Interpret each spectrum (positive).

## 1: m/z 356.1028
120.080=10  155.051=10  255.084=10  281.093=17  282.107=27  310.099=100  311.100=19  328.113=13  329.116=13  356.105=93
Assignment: Losses from the precursor: CH2O2 to 310.099. Ion formula C21H14N3O3+; adduct and structure open. A better scan would help confirm this. RT 311 s.

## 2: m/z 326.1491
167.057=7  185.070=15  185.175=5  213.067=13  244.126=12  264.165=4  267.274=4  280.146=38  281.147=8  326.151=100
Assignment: Losses from the precursor: CH2O2 to 280.146. Fragment formulas: 280.146 C17H18N3O+, 185.070 C11H9N2O+. Tentative composition C18H20N3O3+. Estimated probability 0.65. RT 316 s.

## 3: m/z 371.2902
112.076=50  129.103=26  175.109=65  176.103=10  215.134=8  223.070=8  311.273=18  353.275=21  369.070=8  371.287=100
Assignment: Losses from the precursor: C2H4O2 to 311.273. Tentative composition C20H39N2O4+. Estimated probability 0.85. RT 322 s.

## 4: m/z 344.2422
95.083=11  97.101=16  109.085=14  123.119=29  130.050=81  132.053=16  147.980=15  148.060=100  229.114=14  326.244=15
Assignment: Fragments: 148.060 C5H10NO4+, 130.050 C5H8NO3+. Likely formula C18H33NO5 ([M+H]+, ion C18H34NO5+). Estimated probability 0.88. RT 326 s.
Candidates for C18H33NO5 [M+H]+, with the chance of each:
- CCCCCCCCC(=O)NC(CCC(=O)O)C(=O)OC(C)(C)C: 0.07
- 2-(tridecanoylamino)pentanedioic acid, CCCCCCCCCCCCC(=O)NC(CCC(=O)O)C(=O)O (in silico): 0.03
- none of these: 0.90

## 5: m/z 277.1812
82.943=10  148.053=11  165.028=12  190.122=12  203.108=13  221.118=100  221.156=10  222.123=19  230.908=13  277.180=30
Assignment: Losses from the precursor: C4H8 to 221.118. Tentative composition C17H25O3+. A better scan would help confirm this. Estimated probability 0.78. RT 337 s.

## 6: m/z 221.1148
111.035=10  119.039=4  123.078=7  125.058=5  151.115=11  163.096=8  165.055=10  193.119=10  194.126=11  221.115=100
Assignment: Losses from the precursor: CO to 193.119. Ion formula C13H17O3+; adduct and structure open. A better scan would help confirm this. RT 343 s.

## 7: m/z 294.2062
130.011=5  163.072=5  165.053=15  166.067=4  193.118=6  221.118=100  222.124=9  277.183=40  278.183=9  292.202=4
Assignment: Ion formula C17H28NO3+; adduct and structure open. A better scan would help confirm this. Estimated probability 0.98. RT 344 s.

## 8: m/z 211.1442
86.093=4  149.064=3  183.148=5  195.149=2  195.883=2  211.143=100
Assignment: Losses from the precursor: CO to 183.148. Tentative composition C11H19N2O2+. RT 352 s.

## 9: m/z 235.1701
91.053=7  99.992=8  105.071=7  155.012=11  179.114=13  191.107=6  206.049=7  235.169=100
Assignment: Ion formula C15H23O2+; adduct and structure open. A better scan would help confirm this. RT 355 s.

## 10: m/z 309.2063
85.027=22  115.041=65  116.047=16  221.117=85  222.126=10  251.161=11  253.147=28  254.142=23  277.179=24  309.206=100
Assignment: Losses from the precursor: CH4O to 277.179, C4H8 to 253.147. Main product ions: 277.179 C17H25O3+, 251.161 C15H23O3+, 221.117 C13H17O3+, 85.027 C4H5O2+. Likely formula C18H28O4 ([M+H]+, ion C18H29O4+). Estimated probability 0.70. RT 355 s.

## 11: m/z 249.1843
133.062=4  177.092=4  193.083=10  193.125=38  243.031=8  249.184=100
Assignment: Tentative composition C16H25O2+. A better scan would help confirm this. RT 356 s.

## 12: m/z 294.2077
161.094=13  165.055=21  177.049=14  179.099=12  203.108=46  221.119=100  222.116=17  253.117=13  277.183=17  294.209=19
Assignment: Losses from the precursor: NH3 to 277.183. Peaks explained: 277.183 C17H25O3+, 221.119 C13H17O3+, 165.055 C9H9O3+, 161.094 C11H13O+. Tentative composition C17H28NO3+. Estimated probability 0.79. RT 358 s.

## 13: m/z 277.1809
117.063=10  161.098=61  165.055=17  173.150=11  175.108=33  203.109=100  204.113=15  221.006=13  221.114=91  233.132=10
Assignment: Ion formula C17H25O3+; adduct and structure open. A better scan would help confirm this. Some main peaks are unassigned, so the spectrum may be mixed. RT 358 s.

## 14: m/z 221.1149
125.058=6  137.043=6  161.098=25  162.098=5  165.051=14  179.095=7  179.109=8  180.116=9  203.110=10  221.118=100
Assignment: Tentative composition C13H17O3+. A better scan would help confirm this. RT 359 s.

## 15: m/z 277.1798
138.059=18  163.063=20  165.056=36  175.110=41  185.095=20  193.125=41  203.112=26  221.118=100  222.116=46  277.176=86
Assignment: Losses from the precursor: C4H8 to 221.118. Ion formula C17H25O3+; adduct and structure open. A better scan would help confirm this. RT 360 s.

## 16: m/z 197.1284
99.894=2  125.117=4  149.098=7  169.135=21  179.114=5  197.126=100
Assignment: Losses from the precursor: CO to 169.135. Tentative composition C10H17N2O2+. Estimated probability 0.62. RT 360 s.

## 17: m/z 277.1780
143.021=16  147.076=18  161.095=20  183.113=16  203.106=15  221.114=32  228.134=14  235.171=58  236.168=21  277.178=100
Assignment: Losses from the precursor: C4H8 to 221.114. Tentative composition C17H25O3+. A better scan would help confirm this. RT 366 s.

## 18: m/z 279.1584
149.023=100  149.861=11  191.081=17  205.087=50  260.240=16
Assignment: Likely Dibutyl phthalate, CCCCOC(=O)c1ccccc1C(=O)OCCCC or a close isomer (C16H22O4, [M+H]+). Class: Benzene and substituted derivatives. Estimated probability 0.80. RT 379 s.
Candidates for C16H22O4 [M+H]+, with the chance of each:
- Dibutyl phthalate, CCCCOC(=O)c1ccccc1C(=O)OCCCC: 0.41
- Butyl isobutyl phthalate, CCCCOC(=O)c1ccccc1C(=O)OCC(C)C: 0.18
- 2-O-butan-2-yl 1-O-butyl benzene-1,2-dicarboxylate, CCCCOC(=O)c1ccccc1C(=O)OC(C)CC: 0.05
- Diisobutyl phthalate, CC(C)COC(=O)c1ccccc1C(=O)OCC(C)C: 0.05
- Octyl hydrogen phthalate, CCCCCCCCOC(=O)c1ccccc1C(=O)O: 0.04
- none of these: 0.27

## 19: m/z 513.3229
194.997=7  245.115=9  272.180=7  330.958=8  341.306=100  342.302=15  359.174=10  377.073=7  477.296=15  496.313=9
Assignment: Tentatively the lipid LPG 18:0 (C24H49O9P, [M+H]+). A better scan would help confirm this. Estimated probability 0.55. RT 407 s.

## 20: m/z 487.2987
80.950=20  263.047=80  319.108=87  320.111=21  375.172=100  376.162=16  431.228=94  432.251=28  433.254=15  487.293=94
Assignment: Tentatively CC(C)(C)c1cc2c(c(C(C)(C)C)c1)OP(=O)(O)Oc1c(cc(C(C)(C)C)cc1C(C)(C)C)C2 (C29H43O4P, [M+H]+). Class: Organic phosphoric acids and derivatives. A better scan would help confirm this. Estimated probability 0.51. RT 412 s.
Candidates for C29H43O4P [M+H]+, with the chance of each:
- CC(C)(C)c1cc2c(c(C(C)(C)C)c1)OP(=O)(O)Oc1c(cc(C(C)(C)C)cc1C(C)(C)C)C2: 0.51
- COP1(=O)Oc2c(cc(C(C)(C)C)cc2C(C)(C)C)-c2cc(C(C)(C)C)cc(C(C)(C)C)c2O1: 0.03
- CC(C)(C)c1cc(C(C)(C)C)c2cc1Cc1cc(c(C(C)(C)C)cc1C(C)(C)C)OP(=O)(O)O2: 0.03
- none of these: 0.43

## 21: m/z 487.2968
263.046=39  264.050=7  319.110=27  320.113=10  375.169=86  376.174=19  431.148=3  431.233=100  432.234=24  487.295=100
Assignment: Losses from the precursor: C4H8 to 431.233. Tentatively CC(C)(C)c1cc2c(c(C(C)(C)C)c1)OP(=O)(O)Oc1c(cc(C(C)(C)C)cc1C(C)(C)C)C2 (C29H43O4P, [M+H]+). Class: Organic phosphoric acids and derivatives. Estimated probability 0.56. RT 414 s.
Candidates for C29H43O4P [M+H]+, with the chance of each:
- CC(C)(C)c1cc2c(c(C(C)(C)C)c1)OP(=O)(O)Oc1c(cc(C(C)(C)C)cc1C(C)(C)C)C2: 0.56
- COP1(=O)Oc2c(cc(C(C)(C)C)cc2C(C)(C)C)-c2cc(C(C)(C)C)cc(C(C)(C)C)c2O1: 0.03
- CC(C)(C)c1cc(C(C)(C)C)c2cc1Cc1cc(c(C(C)(C)C)cc1C(C)(C)C)OP(=O)(O)O2: 0.03
- none of these: 0.38

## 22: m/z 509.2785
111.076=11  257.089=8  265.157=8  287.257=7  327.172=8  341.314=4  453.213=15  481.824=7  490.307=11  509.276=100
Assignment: Losses from the precursor: C4H8 to 453.213. Tentatively CC(C)(C)c1cc2c(c(C(C)(C)C)c1)OP(=O)(O)Oc1c(cc(C(C)(C)C)cc1C(C)(C)C)C2 (C29H43O4P, [M+Na]+). Another ion of the same compound would help confirm this. Estimated probability 0.51. RT 415 s.

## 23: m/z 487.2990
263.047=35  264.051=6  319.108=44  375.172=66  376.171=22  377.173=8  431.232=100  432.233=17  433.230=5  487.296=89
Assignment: Tentatively CC(C)(C)c1cc2c(c(C(C)(C)C)c1)OP(=O)(O)Oc1c(cc(C(C)(C)C)cc1C(C)(C)C)C2 (C29H43O4P, [M+H]+). Estimated probability 0.55. RT 416 s.
Candidates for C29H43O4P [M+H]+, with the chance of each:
- CC(C)(C)c1cc2c(c(C(C)(C)C)c1)OP(=O)(O)Oc1c(cc(C(C)(C)C)cc1C(C)(C)C)C2: 0.55
- COP1(=O)Oc2c(cc(C(C)(C)C)cc2C(C)(C)C)-c2cc(C(C)(C)C)cc(C(C)(C)C)c2O1: 0.03
- CC(C)(C)c1cc(C(C)(C)C)c2cc1Cc1cc(c(C(C)(C)C)cc1C(C)(C)C)OP(=O)(O)O2: 0.03
- none of these: 0.39

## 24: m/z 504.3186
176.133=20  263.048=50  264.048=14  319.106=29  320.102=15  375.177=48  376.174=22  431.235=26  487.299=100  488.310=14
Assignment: Tentative composition C29H47NO4P+. Another ion of the same compound would help confirm this. Estimated probability 0.71. RT 416 s.

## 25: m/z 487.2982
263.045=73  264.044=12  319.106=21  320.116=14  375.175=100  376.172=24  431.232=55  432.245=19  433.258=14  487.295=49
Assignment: Losses from the precursor: C4H8 to 431.232. Tentatively CC(C)(C)c1cc2c(c(C(C)(C)C)c1)OP(=O)(O)Oc1c(cc(C(C)(C)C)cc1C(C)(C)C)C2 (C29H43O4P, [M+H]+). Estimated probability 0.54. RT 417 s.
Candidates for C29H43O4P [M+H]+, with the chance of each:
- CC(C)(C)c1cc2c(c(C(C)(C)C)c1)OP(=O)(O)Oc1c(cc(C(C)(C)C)cc1C(C)(C)C)C2: 0.54
- COP1(=O)Oc2c(cc(C(C)(C)C)cc2C(C)(C)C)-c2cc(C(C)(C)C)cc(C(C)(C)C)c2O1: 0.03
- CC(C)(C)c1cc(C(C)(C)C)c2cc1Cc1cc(c(C(C)(C)C)cc1C(C)(C)C)OP(=O)(O)O2: 0.03
- none of these: 0.40

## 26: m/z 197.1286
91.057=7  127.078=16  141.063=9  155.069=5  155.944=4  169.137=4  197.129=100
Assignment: Tentative composition C10H17N2O2+. A better scan would help confirm this. RT 419 s.

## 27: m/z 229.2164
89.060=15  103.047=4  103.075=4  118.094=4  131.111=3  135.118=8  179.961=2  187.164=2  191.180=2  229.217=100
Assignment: Likely formula C14H28O2 ([M+H]+, ion C14H29O2+). RT 419 s.

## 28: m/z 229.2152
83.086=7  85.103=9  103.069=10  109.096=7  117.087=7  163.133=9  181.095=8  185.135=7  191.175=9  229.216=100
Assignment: Ion formula C14H29O2+; adduct and structure open. A better scan would help confirm this. RT 421 s.

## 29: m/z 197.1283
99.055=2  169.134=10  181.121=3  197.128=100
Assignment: Losses from the precursor: CO to 169.134. Peaks explained: 169.134 C9H17N2O+, 99.055 C4H7N2O+. Likely formula C10H16N2O2 ([M+H]+, ion C10H17N2O2+). Estimated probability 0.77. RT 423 s.

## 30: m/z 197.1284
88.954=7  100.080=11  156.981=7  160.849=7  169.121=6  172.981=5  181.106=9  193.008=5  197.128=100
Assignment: Tentative composition C10H17N2O2+. A better scan would help confirm this. RT 426 s.

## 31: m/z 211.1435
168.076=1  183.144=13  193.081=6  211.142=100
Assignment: Tentative composition C11H19N2O2+. RT 435 s.

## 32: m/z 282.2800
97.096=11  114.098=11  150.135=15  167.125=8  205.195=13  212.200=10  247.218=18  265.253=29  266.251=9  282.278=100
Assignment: Losses from the precursor: NH3 to 265.253. Ion formula C18H36NO+; adduct and structure open. A better scan would help confirm this. RT 435 s.

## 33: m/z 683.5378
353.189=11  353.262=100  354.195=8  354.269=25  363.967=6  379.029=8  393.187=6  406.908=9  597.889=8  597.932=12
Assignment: Tentative composition C38H76NaO8+. A better scan would help confirm this. Estimated probability 0.85. RT 435 s.

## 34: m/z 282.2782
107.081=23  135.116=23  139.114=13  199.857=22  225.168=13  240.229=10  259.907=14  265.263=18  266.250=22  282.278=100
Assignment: Losses from the precursor: C3H6 to 240.229. Tentative composition C18H36NO+. RT 437 s.

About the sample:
Organism: Staphylococcus epidermidis
Mass spectrometer: maXis
Sample metadata: material: bacterial culture supernatant extract; extract: methanol; medium: Tryptic Soy Broth; setting: healthy human skin isolate
Title: Staphylococcus healthy skin isolates
